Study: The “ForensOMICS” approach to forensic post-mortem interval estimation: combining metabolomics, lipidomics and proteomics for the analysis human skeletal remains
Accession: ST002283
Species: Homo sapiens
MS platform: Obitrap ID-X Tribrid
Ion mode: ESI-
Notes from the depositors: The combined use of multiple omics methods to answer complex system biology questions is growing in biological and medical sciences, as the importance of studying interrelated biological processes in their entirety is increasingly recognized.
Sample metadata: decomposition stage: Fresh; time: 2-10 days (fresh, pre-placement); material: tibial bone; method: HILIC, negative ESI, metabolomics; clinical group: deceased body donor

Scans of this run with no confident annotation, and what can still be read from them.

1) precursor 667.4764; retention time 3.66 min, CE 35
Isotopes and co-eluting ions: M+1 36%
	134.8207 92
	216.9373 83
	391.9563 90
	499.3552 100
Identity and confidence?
Tentative composition C36H66F3O7-. This ion alone may not settle the call. Much of the strong signal is not assigned to this ion.

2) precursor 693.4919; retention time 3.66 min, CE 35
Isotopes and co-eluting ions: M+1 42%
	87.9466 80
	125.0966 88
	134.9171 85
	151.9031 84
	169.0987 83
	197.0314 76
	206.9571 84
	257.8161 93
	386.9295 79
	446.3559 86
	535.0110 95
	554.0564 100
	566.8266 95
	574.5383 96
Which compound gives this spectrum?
Tentative composition C38H68F3O7-. This ion alone may not settle the call. Much of the strong signal is not assigned to this ion.

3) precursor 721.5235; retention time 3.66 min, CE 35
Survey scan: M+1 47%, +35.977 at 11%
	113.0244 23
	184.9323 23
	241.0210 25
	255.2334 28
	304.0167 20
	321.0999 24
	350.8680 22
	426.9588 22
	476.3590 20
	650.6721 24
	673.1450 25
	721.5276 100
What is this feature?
Tentative composition C42H73O9-. A better scan would help confirm this.

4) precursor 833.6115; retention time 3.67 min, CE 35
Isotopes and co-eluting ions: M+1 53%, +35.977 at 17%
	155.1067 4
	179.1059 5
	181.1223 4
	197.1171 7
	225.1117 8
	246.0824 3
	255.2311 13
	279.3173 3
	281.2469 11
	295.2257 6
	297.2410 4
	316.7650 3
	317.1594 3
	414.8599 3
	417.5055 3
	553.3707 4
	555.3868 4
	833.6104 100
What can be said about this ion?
Tentative composition C49H85O10-.
Annotated peaks: 833.6104 C49H85O10- precursor; 555.3868 C31H55O8-; 553.3707 C31H53O8-; 317.1594 C15H25O7-; 297.2410 C18H33O3-; 295.2257 C18H31O3-; 281.2469 C18H33O2-; 255.2311 C16H31O2-; 225.1117 C12H17O4-; 197.1171 C11H17O3-; 181.1223 C11H17O2-; 179.1059 C11H15O2-; 155.1067 C9H15O2-

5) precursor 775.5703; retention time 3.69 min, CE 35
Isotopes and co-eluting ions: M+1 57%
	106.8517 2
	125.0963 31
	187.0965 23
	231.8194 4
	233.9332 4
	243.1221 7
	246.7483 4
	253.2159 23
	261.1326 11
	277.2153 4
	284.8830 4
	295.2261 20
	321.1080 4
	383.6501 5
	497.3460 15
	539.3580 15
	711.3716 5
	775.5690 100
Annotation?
Tentative composition C46H79O9-.
Annotated peaks: 775.5690 C46H79O9- precursor; 539.3580 C30H51O8-; 497.3460 C28H49O7-; 295.2261 C18H31O3-; 277.2153 C18H29O2-; 261.1326 C12H21O6-; 253.2159 C16H29O2-; 243.1221 C12H19O5-; 187.0965 C9H15O4-; 125.0963 C8H13O-

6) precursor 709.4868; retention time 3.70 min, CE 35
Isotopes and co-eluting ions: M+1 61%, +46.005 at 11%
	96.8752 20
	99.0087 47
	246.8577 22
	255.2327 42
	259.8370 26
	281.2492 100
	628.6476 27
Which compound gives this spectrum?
Tentative formulas, best first: C40H69O10-, score 0.22; C47H65O5-, score 0.10.

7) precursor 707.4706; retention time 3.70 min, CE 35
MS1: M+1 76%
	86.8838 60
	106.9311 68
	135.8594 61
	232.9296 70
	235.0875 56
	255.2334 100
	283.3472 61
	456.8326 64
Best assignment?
Tentative composition C40H67O10-. A better scan would help confirm this. Much of the strong signal is not assigned to this ion.

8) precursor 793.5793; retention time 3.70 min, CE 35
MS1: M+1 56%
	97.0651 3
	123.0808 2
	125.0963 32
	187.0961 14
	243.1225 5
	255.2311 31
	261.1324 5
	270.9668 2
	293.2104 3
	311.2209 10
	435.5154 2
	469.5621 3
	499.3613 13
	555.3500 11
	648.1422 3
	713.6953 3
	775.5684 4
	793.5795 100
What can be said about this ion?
Tentative composition C46H81O10-.
Annotated peaks: 793.5795 C46H81O10- precursor; 775.5684 C46H79O9- (loss of H2O); 555.3500 C30H51O9-; 499.3613 C28H51O7-; 311.2209 C18H31O4-; 293.2104 C18H29O3-; 261.1324 C12H21O6-; 255.2311 C16H31O2-; 243.1225 C12H19O5-; 187.0961 C9H15O4-; 125.0963 C8H13O-; 123.0808 C8H11O-; 97.0651 C6H9O-

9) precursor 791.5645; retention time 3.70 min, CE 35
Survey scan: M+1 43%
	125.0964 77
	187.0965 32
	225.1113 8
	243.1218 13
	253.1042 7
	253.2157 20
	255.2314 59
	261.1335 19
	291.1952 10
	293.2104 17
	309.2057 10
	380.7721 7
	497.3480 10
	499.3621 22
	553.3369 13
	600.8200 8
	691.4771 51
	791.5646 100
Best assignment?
Tentative composition C46H79O10-.
Annotated peaks: 791.5646 C46H79O10- precursor; 691.4771 C40H67O9-; 553.3369 C30H49O9-; 499.3621 C28H51O7-; 497.3480 C28H49O7-; 309.2057 C18H29O4-; 293.2104 C18H29O3-; 291.1952 C18H27O3-; 261.1335 C12H21O6-; 255.2314 C16H31O2-; 253.2157 C16H29O2-; 243.1218 C12H19O5-; 225.1113 C12H17O4-; 187.0965 C9H15O4-; 125.0964 C8H13O-

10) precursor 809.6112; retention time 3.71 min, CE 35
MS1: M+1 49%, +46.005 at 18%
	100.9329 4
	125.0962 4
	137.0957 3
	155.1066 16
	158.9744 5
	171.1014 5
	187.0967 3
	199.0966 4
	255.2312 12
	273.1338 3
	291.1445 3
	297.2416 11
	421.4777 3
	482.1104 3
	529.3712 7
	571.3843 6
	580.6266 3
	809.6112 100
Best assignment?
Tentative composition C47H85O10-. (p = 0.85).
Annotated peaks: 809.6112 C47H85O10- precursor; 571.3843 C31H55O9-; 529.3712 C29H53O8-; 421.4777 C30H61-; 297.2416 C18H33O3-; 291.1445 C13H23O7-; 273.1338 C13H21O6-; 255.2312 C16H31O2-; 199.0966 C10H15O4-; 187.0967 C9H15O4-; 171.1014 C9H15O3-; 155.1066 C9H15O2-; 137.0957 C9H13O-; 125.0962 C8H13O-

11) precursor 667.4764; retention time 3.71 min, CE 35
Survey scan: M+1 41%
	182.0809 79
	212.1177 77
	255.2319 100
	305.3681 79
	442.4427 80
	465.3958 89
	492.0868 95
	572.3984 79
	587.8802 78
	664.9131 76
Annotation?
Tentative composition C36H66F3O7-. This ion alone may not settle the call.

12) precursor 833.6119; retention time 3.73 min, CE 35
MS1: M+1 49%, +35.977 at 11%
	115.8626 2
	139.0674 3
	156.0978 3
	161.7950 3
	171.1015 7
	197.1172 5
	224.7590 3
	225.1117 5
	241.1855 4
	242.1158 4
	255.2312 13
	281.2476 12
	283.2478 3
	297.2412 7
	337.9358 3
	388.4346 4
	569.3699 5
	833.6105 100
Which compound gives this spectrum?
Tentative composition C49H85O10-.
Annotated peaks: 833.6105 C49H85O10- precursor; 569.3699 C31H53O9-; 297.2412 C18H33O3-; 281.2476 C18H33O2-; 255.2312 C16H31O2-; 225.1117 C12H17O4-; 197.1172 C11H17O3-; 171.1015 C9H15O3-

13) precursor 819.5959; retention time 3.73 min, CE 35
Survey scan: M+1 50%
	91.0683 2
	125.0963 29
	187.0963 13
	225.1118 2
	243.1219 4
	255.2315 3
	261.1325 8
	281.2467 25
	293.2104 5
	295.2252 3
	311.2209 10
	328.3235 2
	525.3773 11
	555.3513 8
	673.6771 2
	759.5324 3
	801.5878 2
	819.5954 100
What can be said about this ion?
Tentative composition C48H83O10-.
Annotated peaks: 819.5954 C48H83O10- precursor; 801.5878 C48H81O9- (loss of H2O); 759.5324 C45H75O9- (loss of C3H8O); 555.3513 C30H51O9-; 525.3773 C30H53O7-; 311.2209 C18H31O4-; 295.2252 C18H31O3-; 293.2104 C18H29O3-; 281.2467 C18H33O2-; 261.1325 C12H21O6-; 255.2315 C16H31O2-; 243.1219 C12H19O5-; 225.1118 C12H17O4-; 187.0963 C9H15O4-; 125.0963 C8H13O-

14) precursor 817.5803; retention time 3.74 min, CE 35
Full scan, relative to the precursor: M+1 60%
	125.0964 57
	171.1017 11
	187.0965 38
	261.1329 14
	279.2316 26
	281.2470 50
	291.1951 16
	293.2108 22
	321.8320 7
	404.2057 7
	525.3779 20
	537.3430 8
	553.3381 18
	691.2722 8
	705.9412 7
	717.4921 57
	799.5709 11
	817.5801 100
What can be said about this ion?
Tentative composition C48H81O10-.
Annotated peaks: 817.5801 C48H81O10- precursor; 799.5709 C48H79O9- (loss of H2O); 717.4921 C42H69O9-; 553.3381 C30H49O9-; 537.3430 C30H49O8-; 525.3779 C30H53O7-; 293.2108 C18H29O3-; 291.1951 C18H27O3-; 281.2470 C18H33O2-; 279.2316 C18H31O2-; 261.1329 C12H21O6-; 187.0965 C9H15O4-; 171.1017 C9H15O3-; 125.0964 C8H13O-

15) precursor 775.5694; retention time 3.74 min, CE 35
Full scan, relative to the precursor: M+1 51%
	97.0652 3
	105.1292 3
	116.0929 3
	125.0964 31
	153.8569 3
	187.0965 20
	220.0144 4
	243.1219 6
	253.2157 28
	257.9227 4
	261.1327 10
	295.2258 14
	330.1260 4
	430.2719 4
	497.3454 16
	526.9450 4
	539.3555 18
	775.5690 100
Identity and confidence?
Tentative composition C46H79O9-.
Annotated peaks: 775.5690 C46H79O9- precursor; 539.3555 C30H51O8-; 497.3454 C28H49O7-; 295.2258 C18H31O3-; 261.1327 C12H21O6-; 253.2157 C16H29O2-; 243.1219 C12H19O5-; 187.0965 C9H15O4-; 125.0964 C8H13O-; 97.0652 C6H9O-

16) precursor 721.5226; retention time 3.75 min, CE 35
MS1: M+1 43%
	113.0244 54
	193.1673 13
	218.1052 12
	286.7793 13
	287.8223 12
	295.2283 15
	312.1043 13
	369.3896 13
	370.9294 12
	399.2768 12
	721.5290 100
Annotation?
Tentative composition C42H73O9-. A better scan would help confirm this.

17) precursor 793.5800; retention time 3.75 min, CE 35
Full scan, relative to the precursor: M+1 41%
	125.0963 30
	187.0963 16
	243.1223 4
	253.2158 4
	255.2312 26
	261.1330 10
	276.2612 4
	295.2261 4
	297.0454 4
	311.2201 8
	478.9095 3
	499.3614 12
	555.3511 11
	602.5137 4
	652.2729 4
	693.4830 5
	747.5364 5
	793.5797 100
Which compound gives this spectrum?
Tentative composition C46H81O10-.
Annotated peaks: 793.5797 C46H81O10- precursor; 747.5364 C44H75O9- (loss of C2H6O); 555.3511 C30H51O9-; 499.3614 C28H51O7-; 311.2201 C18H31O4-; 295.2261 C18H31O3-; 261.1330 C12H21O6-; 255.2312 C16H31O2-; 253.2158 C16H29O2-; 243.1223 C12H19O5-; 187.0963 C9H15O4-; 125.0963 C8H13O-

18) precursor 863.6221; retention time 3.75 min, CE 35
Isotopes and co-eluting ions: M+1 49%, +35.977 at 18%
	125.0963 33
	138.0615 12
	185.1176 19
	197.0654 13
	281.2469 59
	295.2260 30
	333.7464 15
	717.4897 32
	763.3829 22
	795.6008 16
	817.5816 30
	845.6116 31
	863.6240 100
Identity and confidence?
Losses from the precursor: H2O to 845.6116, C2H6O to 817.5816.

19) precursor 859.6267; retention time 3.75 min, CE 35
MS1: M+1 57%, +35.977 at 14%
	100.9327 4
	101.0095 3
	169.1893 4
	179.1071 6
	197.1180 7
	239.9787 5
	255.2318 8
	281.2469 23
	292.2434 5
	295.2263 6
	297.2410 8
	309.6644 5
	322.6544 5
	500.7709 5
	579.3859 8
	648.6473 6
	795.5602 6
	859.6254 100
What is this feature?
Tentative composition C51H87O10-.
Annotated peaks: 859.6254 C51H87O10- precursor; 579.3859 C33H55O8-; 297.2410 C18H33O3-; 295.2263 C18H31O3-; 281.2469 C18H33O2-; 255.2318 C16H31O2-; 197.1180 C11H17O3-; 179.1071 C11H15O2-

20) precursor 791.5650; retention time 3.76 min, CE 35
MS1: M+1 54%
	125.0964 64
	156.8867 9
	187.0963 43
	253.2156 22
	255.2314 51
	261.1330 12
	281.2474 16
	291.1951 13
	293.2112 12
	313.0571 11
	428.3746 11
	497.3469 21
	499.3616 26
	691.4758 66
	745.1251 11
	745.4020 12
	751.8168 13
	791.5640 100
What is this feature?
Tentative composition C46H79O10-.
Annotated peaks: 791.5640 C46H79O10- precursor; 691.4758 C40H67O9-; 499.3616 C28H51O7-; 497.3469 C28H49O7-; 313.0571 C13H13O9-; 293.2112 C18H29O3-; 291.1951 C18H27O3-; 281.2474 C18H33O2-; 261.1330 C12H21O6-; 255.2314 C16H31O2-; 253.2156 C16H29O2-; 187.0963 C9H15O4-; 125.0964 C8H13O-

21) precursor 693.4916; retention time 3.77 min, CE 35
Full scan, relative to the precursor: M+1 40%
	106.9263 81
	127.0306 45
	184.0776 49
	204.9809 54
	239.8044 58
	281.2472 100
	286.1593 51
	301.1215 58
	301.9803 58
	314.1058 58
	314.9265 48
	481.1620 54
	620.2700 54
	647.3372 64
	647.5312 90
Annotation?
Tentative composition C38H68F3O7-. This ion alone may not settle the call. Much of the strong signal is not assigned to this ion.

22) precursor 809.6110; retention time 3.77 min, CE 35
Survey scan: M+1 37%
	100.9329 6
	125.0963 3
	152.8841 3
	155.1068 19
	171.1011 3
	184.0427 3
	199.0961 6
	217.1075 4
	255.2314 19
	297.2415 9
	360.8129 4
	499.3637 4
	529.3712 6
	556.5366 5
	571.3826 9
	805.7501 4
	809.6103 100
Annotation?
Tentative composition C47H85O10-. (p = 0.85).
Annotated peaks: 809.6103 C47H85O10- precursor; 571.3826 C31H55O9-; 529.3712 C29H53O8-; 499.3637 C28H51O7-; 297.2415 C18H33O3-; 255.2314 C16H31O2-; 217.1075 C10H17O5-; 199.0961 C10H15O4-; 171.1011 C9H15O3-; 155.1068 C9H15O2-; 125.0963 C8H13O-

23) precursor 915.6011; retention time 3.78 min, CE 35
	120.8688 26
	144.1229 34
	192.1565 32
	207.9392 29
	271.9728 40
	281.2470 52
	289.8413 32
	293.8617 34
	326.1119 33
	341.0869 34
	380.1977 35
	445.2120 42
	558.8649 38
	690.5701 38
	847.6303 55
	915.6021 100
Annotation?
Tentative composition C56H83O10-. This ion alone may not settle the call.

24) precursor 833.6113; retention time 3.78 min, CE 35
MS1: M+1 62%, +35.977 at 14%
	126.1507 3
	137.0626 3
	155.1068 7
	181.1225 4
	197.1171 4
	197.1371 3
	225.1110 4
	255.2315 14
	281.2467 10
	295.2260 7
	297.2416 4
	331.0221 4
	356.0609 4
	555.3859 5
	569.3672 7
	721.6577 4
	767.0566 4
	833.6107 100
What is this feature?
Tentative composition C49H85O10-.
Annotated peaks: 833.6107 C49H85O10- precursor; 569.3672 C31H53O9-; 555.3859 C31H55O8-; 297.2416 C18H33O3-; 295.2260 C18H31O3-; 281.2467 C18H33O2-; 255.2315 C16H31O2-; 225.1110 C12H17O4-; 197.1171 C11H17O3-; 181.1225 C11H17O2-; 155.1068 C9H15O2-

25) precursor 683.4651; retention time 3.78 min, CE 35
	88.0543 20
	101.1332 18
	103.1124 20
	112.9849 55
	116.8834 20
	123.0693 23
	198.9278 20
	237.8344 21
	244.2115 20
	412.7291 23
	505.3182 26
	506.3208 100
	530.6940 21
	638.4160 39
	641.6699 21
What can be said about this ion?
Not annotated. The spectrum may be mixed.
